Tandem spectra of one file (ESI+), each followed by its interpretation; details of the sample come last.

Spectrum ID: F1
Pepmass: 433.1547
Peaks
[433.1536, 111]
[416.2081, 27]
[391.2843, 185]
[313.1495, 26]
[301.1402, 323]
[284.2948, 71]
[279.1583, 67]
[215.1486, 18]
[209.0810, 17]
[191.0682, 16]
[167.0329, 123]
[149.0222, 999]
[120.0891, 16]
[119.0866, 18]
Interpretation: Tentative formulas, best first: C20H25N4O5S+ (score 0.14, explains 69%). Eluted at 3.0 min.

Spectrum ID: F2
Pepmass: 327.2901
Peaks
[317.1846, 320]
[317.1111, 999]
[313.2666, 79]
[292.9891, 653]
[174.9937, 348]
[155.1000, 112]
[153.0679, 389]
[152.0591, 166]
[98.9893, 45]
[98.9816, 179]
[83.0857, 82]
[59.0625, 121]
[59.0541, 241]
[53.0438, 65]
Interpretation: Tentative composition C20H39O3+. This spectrum alone may not be enough to confirm it. Eluted at 2.9 min.

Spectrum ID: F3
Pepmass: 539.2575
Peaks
[539.2548, 999] precursor
[483.1953, 129] C27H32O6P+
[466.3307, 333]
[426.3172, 40]
[335.1272, 100]
[312.3289, 66]
[294.3167, 118]
[253.1222, 62] C17H17O2+
[239.1464, 37]
[231.0771, 117] C10H16O4P+
[175.0150, 129] C6H8O4P+
[159.0799, 656] C11H11O+
[131.0852, 102] C10H11+
[107.0494, 39] C7H7O+
Interpretation: Tentative composition C31H40O6P+. Confidence 0.64. Eluted at 2.9 min.

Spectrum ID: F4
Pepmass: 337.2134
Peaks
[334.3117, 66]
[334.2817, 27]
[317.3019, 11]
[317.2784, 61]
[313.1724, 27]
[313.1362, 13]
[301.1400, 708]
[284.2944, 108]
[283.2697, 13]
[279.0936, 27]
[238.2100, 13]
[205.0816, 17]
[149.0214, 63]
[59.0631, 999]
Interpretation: Reads as metal adduct ion. Confidence 0.54. Eluted at 3.3 min.

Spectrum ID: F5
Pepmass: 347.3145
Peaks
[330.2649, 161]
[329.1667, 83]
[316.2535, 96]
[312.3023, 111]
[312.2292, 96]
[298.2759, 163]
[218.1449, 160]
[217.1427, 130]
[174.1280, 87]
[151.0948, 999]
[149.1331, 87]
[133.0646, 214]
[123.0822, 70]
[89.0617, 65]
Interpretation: Unassigned. Eluted at 2.6 min.

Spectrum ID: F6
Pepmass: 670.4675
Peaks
[670.4720, 411] precursor
[653.4555, 512]
[519.3712, 293] C34H49NO3+•
[501.3561, 113] C31H49O5+
[491.3872, 218] C34H51O2+
[478.3930, 323]
[413.2657, 999] C26H37O4+
[391.2845, 140] C24H39O4+
[385.2971, 210] C25H39NO2+•
[301.1409, 53]
[239.2353, 103] C16H31O+
[149.0239, 47] C8H5O3+
[135.0800, 42] C9H11O+
[119.0863, 268] C9H11+
Interpretation: Tentative composition C40H64NO7+. Confidence 0.51. Eluted at 5.1 min.

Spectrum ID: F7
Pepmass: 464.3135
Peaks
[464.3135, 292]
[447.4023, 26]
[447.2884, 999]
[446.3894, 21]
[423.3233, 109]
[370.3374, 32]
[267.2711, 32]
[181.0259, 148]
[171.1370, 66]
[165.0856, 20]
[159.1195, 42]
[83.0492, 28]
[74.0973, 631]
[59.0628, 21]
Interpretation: Tentative formulas, best first: C23H47NO6P+ (score 0.78, explains 57%); C28H43NNaO3+ (score 0.17, explains 57%). Assuming C23H47NO6P+: assigned ions: 447.2884 C23H44O6P+, 181.0259 C5H10O5P+, 171.1370 C10H19O2+, 74.0973 C4H12N+. Eluted at 3.7 min.

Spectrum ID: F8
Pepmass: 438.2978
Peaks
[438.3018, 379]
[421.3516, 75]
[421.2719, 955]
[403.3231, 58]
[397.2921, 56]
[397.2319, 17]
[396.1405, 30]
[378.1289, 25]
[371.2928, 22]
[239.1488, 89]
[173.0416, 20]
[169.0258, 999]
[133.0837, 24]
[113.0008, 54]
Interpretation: Tentative formulas, best first: C21H45NO6P+ (score 0.61, explains 58%). Assuming C21H45NO6P+: fragments: 421.2719 C21H42O6P+, 169.0258 C4H10O5P+. Mass differences fit NH3 to 421.2719. Eluted at 3.3 min.

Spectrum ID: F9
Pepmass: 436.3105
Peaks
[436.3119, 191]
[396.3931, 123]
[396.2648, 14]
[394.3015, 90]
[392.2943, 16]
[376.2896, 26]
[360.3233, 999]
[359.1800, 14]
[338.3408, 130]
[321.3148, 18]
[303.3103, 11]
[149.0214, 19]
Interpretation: Tentative formulas, best first: C22H46NO5S+ (score 0.14, explains 57%). Eluted at 4.5 min.

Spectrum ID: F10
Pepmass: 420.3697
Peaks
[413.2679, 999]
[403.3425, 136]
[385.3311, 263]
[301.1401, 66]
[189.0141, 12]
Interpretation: Tentative composition C23H50NO5+. This ion alone may not settle the call. Some main peaks are unassigned, so the spectrum may be mixed. Eluted at 3.4 min.

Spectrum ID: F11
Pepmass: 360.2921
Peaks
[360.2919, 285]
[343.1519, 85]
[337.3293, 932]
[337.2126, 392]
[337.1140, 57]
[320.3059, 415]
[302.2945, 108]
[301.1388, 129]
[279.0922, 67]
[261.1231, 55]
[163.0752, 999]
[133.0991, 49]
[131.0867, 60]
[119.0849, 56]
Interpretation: The ion is C23H38NO2+. This scan alone may not settle the call. Eluted at 3.8 min.

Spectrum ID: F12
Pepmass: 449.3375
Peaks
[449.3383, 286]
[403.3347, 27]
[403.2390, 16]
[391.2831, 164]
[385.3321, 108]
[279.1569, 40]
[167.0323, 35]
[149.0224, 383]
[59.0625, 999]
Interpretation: Tentative composition C29H46NaO2+. May be an in-source fragment. Some main peaks are unassigned, so the spectrum may be mixed. Eluted at 3.4 min.

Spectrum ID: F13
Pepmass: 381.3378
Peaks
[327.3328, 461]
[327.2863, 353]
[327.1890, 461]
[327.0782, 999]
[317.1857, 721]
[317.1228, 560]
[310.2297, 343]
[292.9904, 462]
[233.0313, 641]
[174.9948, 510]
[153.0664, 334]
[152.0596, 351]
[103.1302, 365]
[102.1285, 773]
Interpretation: Fragments with one fitting formula: 102.1285 C6H16N+. Eluted at 2.9 min.

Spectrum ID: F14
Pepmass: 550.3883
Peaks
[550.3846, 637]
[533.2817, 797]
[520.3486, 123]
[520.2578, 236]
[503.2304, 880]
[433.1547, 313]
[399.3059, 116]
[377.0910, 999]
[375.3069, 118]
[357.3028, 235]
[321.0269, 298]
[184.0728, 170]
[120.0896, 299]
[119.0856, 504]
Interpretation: Tentative composition C28H57NO7P+. This scan alone may not settle the call. Some main peaks are unassigned, so the spectrum may be mixed. Eluted at 2.5 min.

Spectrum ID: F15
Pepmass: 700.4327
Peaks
[700.4290, 999] precursor
[695.5168, 126]
[695.4768, 406]
[695.4111, 122]
[695.3593, 496]
[678.4443, 345]
[580.5388, 313]
[570.4406, 508] C38H56N3O+
[570.3887, 112] C33H52N3O5+
[440.3414, 86]
[326.3394, 448] C21H44NO+
[303.2868, 109]
[219.1740, 862] C15H23O+
[177.0900, 106] C11H13O2+
Interpretation: Tentative composition C42H58N3O6+. Class: Benzene and substituted derivatives. Confidence 0.57. Eluted at 4.1 min.
Possible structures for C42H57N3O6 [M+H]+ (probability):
Cc1cc(Cn2c(=O)n(Cc3cc(C(C)(C)C)c(O)c(C(C)(C)C)c3)c(=O)n(Cc3cc(C)cc(C(C)(C)C)c3O)c2=O)c(O)c(C(C)(C)C)c1 4%
Cc1cc(Cn2c(=O)n(Cc3cc(C(C)(C)C)c(O)c(C(C)(C)C)c3)c(=O)n(Cc3cc(C(C)(C)C)c(O)c(C(C)(C)C)c3)c2=O)cc(C)c1O 4%
Cc1cc(Cn2c(=O)n(Cc3cc(C)c(O)c(C(C)(C)C)c3)c(=O)n(Cc3cc(C(C)(C)C)c(O)c(C(C)(C)C)c3)c2=O)cc(C(C)(C)C)c1O 4%
something else 88%

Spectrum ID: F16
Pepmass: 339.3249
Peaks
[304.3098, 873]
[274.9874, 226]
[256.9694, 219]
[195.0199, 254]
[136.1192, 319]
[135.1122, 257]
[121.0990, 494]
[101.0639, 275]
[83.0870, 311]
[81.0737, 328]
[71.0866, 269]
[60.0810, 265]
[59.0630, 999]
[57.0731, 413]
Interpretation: Fragments with one fitting formula: 135.1122 C5H15N2O2+, 60.0810 C3H10N+. Eluted at 4.2 min.

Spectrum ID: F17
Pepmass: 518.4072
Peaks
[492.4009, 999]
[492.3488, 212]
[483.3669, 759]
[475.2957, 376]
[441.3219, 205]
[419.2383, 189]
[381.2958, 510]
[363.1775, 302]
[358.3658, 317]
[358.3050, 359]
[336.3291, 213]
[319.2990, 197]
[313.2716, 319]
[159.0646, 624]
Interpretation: Tentative formulas, best first: C28H56NO7+ (score 0.30, explains 55%). Mass differences fit H2O + NH3 to 483.3669. Eluted at 3.8 min.

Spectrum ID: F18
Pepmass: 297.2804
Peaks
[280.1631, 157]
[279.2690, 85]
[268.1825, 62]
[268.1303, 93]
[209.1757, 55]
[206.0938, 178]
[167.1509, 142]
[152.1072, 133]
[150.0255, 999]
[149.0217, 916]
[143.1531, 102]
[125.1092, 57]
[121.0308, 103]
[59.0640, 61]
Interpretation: Not annotated. Eluted at 3.1 min.

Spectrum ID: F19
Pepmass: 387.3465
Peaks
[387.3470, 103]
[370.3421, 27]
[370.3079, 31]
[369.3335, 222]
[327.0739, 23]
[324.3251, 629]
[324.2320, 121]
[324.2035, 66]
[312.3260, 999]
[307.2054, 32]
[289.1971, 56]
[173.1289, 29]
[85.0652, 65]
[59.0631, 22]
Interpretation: Mass differences fit H2O to 369.3335. Fragments with one fitting formula: 85.0652 C5H9O+. Eluted at 4.0 min.

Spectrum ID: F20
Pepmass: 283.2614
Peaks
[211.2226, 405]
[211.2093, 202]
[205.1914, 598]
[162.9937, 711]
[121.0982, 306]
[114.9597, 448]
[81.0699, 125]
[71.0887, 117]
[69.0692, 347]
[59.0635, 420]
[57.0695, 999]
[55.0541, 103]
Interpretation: Fragments with one fitting formula: 81.0699 C6H9+, 69.0692 C5H9+, 57.0695 C4H9+, 55.0541 C4H7+. Eluted at 2.9 min.

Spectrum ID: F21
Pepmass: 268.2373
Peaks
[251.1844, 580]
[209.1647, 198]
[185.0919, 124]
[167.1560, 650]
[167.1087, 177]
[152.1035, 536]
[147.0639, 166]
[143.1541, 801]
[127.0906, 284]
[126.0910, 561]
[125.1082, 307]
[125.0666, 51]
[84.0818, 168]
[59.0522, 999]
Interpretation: Fragments with one fitting formula: 143.1541 C8H19N2+, 125.1082 C7H13N2+. Eluted at 3.1 min.

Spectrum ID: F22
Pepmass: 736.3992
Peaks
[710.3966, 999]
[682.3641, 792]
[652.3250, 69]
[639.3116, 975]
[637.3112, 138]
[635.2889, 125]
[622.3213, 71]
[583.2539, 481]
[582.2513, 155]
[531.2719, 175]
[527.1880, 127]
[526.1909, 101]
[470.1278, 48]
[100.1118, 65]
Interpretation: Mass differences fit 3 H2O to 682.3641. Fragments with one fitting formula: 100.1118 C6H14N+. Eluted at 2.6 min.

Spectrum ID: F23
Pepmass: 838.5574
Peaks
[838.5668, 48] precursor
[821.5534, 35]
[802.5401, 562] C46H77NO8P+
[784.5801, 39]
[663.4814, 77]
[663.3608, 86]
[607.4067, 35]
[592.4481, 999] C35H63NO4P+
[487.2343, 35]
[449.3305, 74]
[417.1626, 94]
[385.2696, 37]
[339.2870, 75] C21H39O3+
[184.0750, 199] C12H10NO+
Interpretation: Tentative composition C46H81NO10P+. This spectrum alone may not be enough to confirm it. Confidence 0.57. Eluted at 5.1 min.

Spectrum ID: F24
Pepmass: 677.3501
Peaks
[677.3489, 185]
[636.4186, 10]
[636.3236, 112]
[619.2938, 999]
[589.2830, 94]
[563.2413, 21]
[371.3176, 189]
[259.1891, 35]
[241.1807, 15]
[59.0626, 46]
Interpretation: Tentative formulas, best first: C31H53N2O14+ (score 0.08, explains 89%). Eluted at 4.2 min.

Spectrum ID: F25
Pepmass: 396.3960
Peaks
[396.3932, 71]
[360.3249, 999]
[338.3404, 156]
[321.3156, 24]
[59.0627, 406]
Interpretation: The ion is C24H50N3O+. This ion alone may not settle the call. Some main peaks are unassigned, so the spectrum may be mixed. Eluted at 4.5 min.

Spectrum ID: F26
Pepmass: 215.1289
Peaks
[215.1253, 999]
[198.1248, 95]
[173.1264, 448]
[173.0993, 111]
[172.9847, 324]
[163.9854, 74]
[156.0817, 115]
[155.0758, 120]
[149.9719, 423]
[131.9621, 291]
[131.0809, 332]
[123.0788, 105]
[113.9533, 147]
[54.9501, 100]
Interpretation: Not annotated. Eluted at 3.6 min.

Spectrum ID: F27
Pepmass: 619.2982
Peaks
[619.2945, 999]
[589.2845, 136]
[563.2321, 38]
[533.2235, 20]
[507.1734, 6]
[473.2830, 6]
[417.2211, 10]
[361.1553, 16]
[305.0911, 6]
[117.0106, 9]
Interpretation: Mass differences fit CH2O to 589.2845, C4H8 to 563.2321. Eluted at 4.3 min.

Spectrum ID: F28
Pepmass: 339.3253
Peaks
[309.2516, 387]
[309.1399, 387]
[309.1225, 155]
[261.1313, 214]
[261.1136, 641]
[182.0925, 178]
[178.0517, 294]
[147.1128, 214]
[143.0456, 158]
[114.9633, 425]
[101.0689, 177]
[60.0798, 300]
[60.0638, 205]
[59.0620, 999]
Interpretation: Fragments with one fitting formula: 60.0798 C3H10N+. Eluted at 3.4 min.

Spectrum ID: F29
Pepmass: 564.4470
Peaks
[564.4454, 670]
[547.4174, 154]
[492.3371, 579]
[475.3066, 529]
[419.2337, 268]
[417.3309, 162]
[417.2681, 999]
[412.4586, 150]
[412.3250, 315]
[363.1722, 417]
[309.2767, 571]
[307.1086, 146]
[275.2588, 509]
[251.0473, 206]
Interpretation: Mass differences fit NH3 to 547.4174. Eluted at 3.1 min.

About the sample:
Run type: pooled QC
Project: Metabolomics Workbench ST000682 - GNPS - Retinal tissue knockout to study efflux of cholesterol (AGCA1/G1 double KO - TY and LysM cre) - part II
Keywords: Metabolomics Workbench, ST000682, MS analysis
